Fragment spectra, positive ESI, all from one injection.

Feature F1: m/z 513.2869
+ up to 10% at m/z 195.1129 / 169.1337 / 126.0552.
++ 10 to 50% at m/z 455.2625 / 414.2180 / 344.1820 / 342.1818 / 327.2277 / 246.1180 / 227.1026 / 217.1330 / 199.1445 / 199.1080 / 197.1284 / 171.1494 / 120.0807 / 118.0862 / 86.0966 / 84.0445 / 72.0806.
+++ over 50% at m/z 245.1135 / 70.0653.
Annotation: Fragments with one fitting formula: 120.0807 C8H10N+, 118.0862 C5H12NO2+, 86.0966 C5H12N+, 84.0445 C4H6NO+, 72.0806 C4H10N+, 70.0653 C4H8N+. Often a marker: 120.0807 (phenylalanine immonium), 70.0653 (proline immonium); isomers are possible. Formula: undetermined. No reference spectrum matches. Retention 383 s.

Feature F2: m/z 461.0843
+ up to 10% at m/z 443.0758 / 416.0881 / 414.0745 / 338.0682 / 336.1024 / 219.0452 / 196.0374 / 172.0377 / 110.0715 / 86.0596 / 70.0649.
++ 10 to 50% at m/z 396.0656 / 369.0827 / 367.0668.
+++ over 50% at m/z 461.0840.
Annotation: Neutral losses: H2O to 443.0758. Fragments with one fitting formula: 86.0596 C4H8NO+, 70.0649 C4H8N+. Often a marker: 70.0649 (proline immonium); isomers are possible. Formula: undetermined. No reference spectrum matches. Retention 383 s.

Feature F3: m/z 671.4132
+ up to 10% at m/z 377.2267 / 342.1814 [C19H24N3O3+] / 263.1394 [C14H19N2O3+] / 246.1320 / 218.1369 / 199.1440 [C10H19N2O2+] / 167.1179 [C9H15N2O+] / 98.0602 [C5H8NO+] / 72.0809 [C4H10N+].
++ 10 to 50% at m/z 671.4122 [precursor] / 474.2793 / 376.2234 [C20H30N3O4+] / 360.1923 [C19H26N3O4+] / 279.1702 [C15H23N2O3+] / 245.1284 [C14H17N2O2+] / 217.1335 [C13H17N2O+] / 195.1131 [C10H15N2O2+] / 171.1493 [C9H19N2O+] / 126.0550 [C6H8NO2+] / 120.0809 [C8H10N+] / 70.0653 [C4H8N+].
+++ over 50% at m/z 473.2760 [C25H37N4O5+ (loss of C10H18N2O2)].
Annotation: Tentatively CC(C)CC(NC(=O)C(Cc1ccccc1)NC(=O)C1CCCN1C(=O)C1CCCN1C(=O)C(NC(=O)C(N)C(C)C)C(C)C)C(=O)O or a related isomer (C35H54N6O7, [M+H]+). Confidence 0.57. Retention 383 s.
Candidates for C35H54N6O7 [M+H]+, with the chance of each: CC(C)CC(NC(=O)C(Cc1ccccc1)NC(=O)C1CCCN1C(=O)C1CCCN1C(=O)C(NC(=O)C(N)C(C)C)C(C)C)C(=O)O: 0.57 | CCC(C)C(NC(=O)C(Cc1ccccc1)NC(=O)C1CCCN1C(=O)C1CCCN1C(=O)C(NC(=O)C(N)C(C)C)C(C)C)C(=O)O (in silico): 0.05 | something else: 0.38

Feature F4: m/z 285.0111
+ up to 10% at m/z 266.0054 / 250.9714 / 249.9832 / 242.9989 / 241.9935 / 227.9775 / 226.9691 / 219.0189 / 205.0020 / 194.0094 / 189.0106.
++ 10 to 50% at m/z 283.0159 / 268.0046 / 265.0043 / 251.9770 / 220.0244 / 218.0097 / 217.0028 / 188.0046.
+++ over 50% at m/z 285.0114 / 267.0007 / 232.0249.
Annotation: Likely metal adduct ion. Confidence 0.62. Retention 383 s.

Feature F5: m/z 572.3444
+ up to 10% at m/z 360.1902 / 218.1351 / 195.1126 [C10H15N2O2+] / 116.0695 / 86.0964 [C5H12N+] / 86.0600 [C4H8NO+].
++ 10 to 50% at m/z 473.2754 [C25H37N4O5+ (loss of C5H9NO)] / 376.2240 [C20H30N3O4+ (loss of C10H16N2O2)] / 279.1709 [C15H23N2O3+] / 263.1377 / 245.1293 [C14H17N2O2+] / 229.1543 [C11H21N2O3+] / 217.1337 [C13H17N2O+] / 197.1286 [C10H17N2O2+] / 169.1333 [C9H17N2O+] / 126.0545 [C6H8NO2+] / 120.0807 [C8H10N+] / 98.0597 [C5H8NO+] / 72.0809 [C4H10N+].
+++ over 50% at m/z 572.3434 [precursor] / 70.0652 [C4H8N+].
Annotation: Tentatively CC(C)CC(NC(=O)C(Cc1ccccc1)NC(=O)C1CCCN1C(=O)C1CCCN1C(=O)C(N)C(C)C)C(=O)O or a related isomer (C30H45N5O6, [M+H]+). Confidence 0.61. Retention 382 s.
Candidates for C30H45N5O6 [M+H]+, with the chance of each: CC(C)CC(NC(=O)C(Cc1ccccc1)NC(=O)C1CCCN1C(=O)C1CCCN1C(=O)C(N)C(C)C)C(=O)O: 0.61 | something else: 0.39

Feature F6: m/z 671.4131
+ up to 10% at m/z 475.2815 / 377.2264 / 342.1814 [C19H24N3O3+] / 263.1390 [C14H19N2O3+] / 246.1317 / 218.1367 / 199.1440 [C10H19N2O2+] / 195.1129 [C10H15N2O2+] / 171.1492 [C9H19N2O+] / 167.1182 [C9H15N2O+] / 98.0601 [C5H8NO+].
++ 10 to 50% at m/z 671.4119 [precursor] / 474.2790 / 376.2230 [C20H30N3O4+] / 360.1915 [C19H26N3O4+] / 279.1704 [C15H23N2O3+] / 245.1285 [C14H17N2O2+] / 217.1335 [C13H17N2O+] / 126.0550 [C6H8NO2+] / 120.0808 [C8H10N+] / 70.0652 [C4H8N+].
+++ over 50% at m/z 473.2756.
Annotation: Tentatively CC(C)CC(NC(=O)C(Cc1ccccc1)NC(=O)C1CCCN1C(=O)C1CCCN1C(=O)C(NC(=O)C(N)C(C)C)C(C)C)C(=O)O or a related isomer (C35H54N6O7, [M+H]+). Likely class: Polypeptides. Confidence 0.58. Retention 384 s.
Candidates for C35H54N6O7 [M+H]+, with the chance of each: CC(C)CC(NC(=O)C(Cc1ccccc1)NC(=O)C1CCCN1C(=O)C1CCCN1C(=O)C(NC(=O)C(N)C(C)C)C(C)C)C(=O)O: 0.58 | CCC(C)C(NC(=O)C(Cc1ccccc1)NC(=O)C1CCCN1C(=O)C1CCCN1C(=O)C(NC(=O)C(N)C(C)C)C(C)C)C(=O)O (in silico): 0.05 | something else: 0.37

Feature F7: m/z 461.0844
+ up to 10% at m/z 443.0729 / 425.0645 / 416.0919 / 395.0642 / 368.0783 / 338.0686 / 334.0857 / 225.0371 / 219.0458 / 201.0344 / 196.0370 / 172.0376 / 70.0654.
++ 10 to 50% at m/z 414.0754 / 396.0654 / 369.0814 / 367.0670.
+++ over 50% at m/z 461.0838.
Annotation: Neutral losses: H2O to 443.0729, 2 H2O to 425.0645. Fragments with one fitting formula: 70.0654 C4H8N+. Often a marker: 70.0654 (proline immonium); isomers are possible. Candidate ion formulas, none certain: C17H19N4NaO8P+, score 0.10. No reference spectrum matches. Retention 382 s.

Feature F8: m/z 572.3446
+ up to 10% at m/z 474.7401 / 360.1926 [C19H26N3O4+] / 263.1375 / 229.1553 [C11H21N2O3+] / 195.1113 / 167.1177 [C9H15N2O+] / 116.0709 [C5H10NO2+] / 86.0967 [C5H12N+].
++ 10 to 50% at m/z 473.2767 [C25H37N4O5+ (loss of C5H9NO)] / 376.2251 / 279.1700 [C15H23N2O3+] / 245.1289 [C14H17N2O2+] / 217.1336 [C13H17N2O+] / 197.1284 [C10H17N2O2+] / 169.1333 [C9H17N2O+] / 126.0548 [C6H8NO2+] / 120.0813 [C8H10N+] / 98.0602 [C5H8NO+] / 72.0806 [C4H10N+].
+++ over 50% at m/z 572.3425 [precursor] / 70.0653 [C4H8N+].
Annotation: Tentatively CC(C)CC(NC(=O)C(Cc1ccccc1)NC(=O)C1CCCN1C(=O)C1CCCN1C(=O)C(N)C(C)C)C(=O)O or a related isomer (C30H45N5O6, [M+H]+). Confidence 0.61. Retention 380 s.
Candidates for C30H45N5O6 [M+H]+, with the chance of each: CC(C)CC(NC(=O)C(Cc1ccccc1)NC(=O)C1CCCN1C(=O)C1CCCN1C(=O)C(N)C(C)C)C(=O)O: 0.61 | something else: 0.39

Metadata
Organism or sample type: Burkholderia cenocepacia
MS platform: impact II
This injection: strain: K56-2; medium: M9 minimal medium; extract: C18 SPE; genotype: hmgA mutant (pyomelanin-producing); method: positive mode, impact II
Title: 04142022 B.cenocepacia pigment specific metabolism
